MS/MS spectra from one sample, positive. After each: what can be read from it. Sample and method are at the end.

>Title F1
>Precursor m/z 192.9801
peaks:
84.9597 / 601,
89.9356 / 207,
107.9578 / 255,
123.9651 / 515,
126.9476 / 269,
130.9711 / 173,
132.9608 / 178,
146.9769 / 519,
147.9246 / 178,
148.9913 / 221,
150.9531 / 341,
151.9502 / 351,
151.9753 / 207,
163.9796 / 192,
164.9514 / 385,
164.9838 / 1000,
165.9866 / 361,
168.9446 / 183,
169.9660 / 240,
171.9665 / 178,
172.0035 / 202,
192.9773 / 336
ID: Reads as inorganic or metal-containing ion. Estimated probability 0.65. It comes off at 0.5 min.

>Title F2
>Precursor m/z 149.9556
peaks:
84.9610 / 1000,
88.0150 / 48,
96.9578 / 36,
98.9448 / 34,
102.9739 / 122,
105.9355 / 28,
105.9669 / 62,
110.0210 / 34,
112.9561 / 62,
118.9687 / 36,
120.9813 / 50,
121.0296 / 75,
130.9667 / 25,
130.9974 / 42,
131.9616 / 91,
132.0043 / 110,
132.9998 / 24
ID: Reads as inorganic or metal-containing ion. Estimated probability 0.80. It comes off at 0.5 min.

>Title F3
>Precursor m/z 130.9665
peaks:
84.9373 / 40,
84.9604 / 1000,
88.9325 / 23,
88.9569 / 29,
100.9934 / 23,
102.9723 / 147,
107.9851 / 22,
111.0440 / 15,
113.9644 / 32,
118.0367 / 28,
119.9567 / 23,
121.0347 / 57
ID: Neutral losses: CO to 102.9723, CH2O2 to 84.9604. No formula scored well. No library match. It comes off at 0.4 min.

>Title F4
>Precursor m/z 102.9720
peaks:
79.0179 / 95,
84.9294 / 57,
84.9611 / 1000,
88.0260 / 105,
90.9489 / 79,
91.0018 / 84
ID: Neutral losses: H2O to 84.9611. No formula scored well. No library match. It comes off at 0.7 min.

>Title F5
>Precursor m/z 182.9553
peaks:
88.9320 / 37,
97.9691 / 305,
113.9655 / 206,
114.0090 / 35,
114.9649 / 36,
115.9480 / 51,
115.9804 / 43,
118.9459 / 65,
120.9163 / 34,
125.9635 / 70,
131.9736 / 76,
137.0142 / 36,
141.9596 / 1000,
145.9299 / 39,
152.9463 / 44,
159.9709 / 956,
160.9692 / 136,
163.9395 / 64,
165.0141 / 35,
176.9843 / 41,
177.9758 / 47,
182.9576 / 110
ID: Reads as inorganic or metal-containing ion. Estimated probability 0.80. It comes off at 0.7 min.

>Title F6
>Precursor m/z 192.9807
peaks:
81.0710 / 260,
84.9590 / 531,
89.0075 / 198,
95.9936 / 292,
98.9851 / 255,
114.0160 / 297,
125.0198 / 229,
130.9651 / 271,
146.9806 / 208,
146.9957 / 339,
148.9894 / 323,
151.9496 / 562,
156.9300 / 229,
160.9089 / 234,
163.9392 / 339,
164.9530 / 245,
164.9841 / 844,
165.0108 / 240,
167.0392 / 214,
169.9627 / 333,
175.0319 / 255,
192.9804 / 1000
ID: Reads as inorganic or metal-containing ion. Estimated probability 0.65. It comes off at 2.0 min.

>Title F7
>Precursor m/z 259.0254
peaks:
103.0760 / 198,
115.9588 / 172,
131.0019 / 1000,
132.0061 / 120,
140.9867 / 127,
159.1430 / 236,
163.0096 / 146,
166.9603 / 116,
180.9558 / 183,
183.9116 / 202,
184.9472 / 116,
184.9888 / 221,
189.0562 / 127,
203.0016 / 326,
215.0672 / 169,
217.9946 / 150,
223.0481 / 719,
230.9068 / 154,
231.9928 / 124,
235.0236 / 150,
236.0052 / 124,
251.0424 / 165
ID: Neutral losses: HCl to 223.0481. No formula scored well. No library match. It comes off at 1.1 min.

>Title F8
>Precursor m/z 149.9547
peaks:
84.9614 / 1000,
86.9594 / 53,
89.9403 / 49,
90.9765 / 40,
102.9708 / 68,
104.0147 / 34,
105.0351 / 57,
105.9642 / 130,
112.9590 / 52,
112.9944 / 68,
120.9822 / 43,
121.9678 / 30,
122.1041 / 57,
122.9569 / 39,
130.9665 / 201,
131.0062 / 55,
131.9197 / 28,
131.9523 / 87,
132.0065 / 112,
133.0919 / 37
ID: Reads as inorganic or metal-containing ion. Estimated probability 0.80. It comes off at 1.2 min.

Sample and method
Acquired on: maXis 4G
Study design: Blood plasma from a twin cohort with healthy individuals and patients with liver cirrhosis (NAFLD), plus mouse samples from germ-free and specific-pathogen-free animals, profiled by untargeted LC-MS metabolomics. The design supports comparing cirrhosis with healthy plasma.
This injection: run type: blank
Title: Nobel twin study blood plasma
